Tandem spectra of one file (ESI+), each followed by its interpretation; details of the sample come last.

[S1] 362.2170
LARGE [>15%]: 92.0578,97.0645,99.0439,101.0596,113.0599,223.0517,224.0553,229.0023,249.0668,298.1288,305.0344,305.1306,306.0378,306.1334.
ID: Ion formula C17H32NO7+; adduct and structure open. A better scan would help confirm this. RT = 12.9 min

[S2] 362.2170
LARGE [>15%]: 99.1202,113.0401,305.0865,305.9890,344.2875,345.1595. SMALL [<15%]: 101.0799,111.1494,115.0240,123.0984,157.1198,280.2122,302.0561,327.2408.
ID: Ion formula C17H32NO7+; adduct and structure open. A better scan would help confirm this. Some main peaks are unassigned, so the spectrum may be mixed. RT = 12.9 min

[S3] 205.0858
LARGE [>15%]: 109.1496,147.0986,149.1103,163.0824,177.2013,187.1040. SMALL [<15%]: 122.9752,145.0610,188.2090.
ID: Tentative composition C12H13O3+. A better scan would help confirm this. Some main peaks are unassigned, so the spectrum may be mixed. RT = 12.9 min

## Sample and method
Organism: Homo sapiens
MS platform: LTQ Orbitrap Velos
Treatment: mock infection (no virus)
Material: hepatocarcinoma cell line cells
Extract: chloroform/methanol lipid phase (MPLEx)
Method: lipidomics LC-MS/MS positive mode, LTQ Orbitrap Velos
Time: 8 h
Dataset: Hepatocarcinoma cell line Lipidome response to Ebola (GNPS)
Tags: omics, lipidomics, Ebola
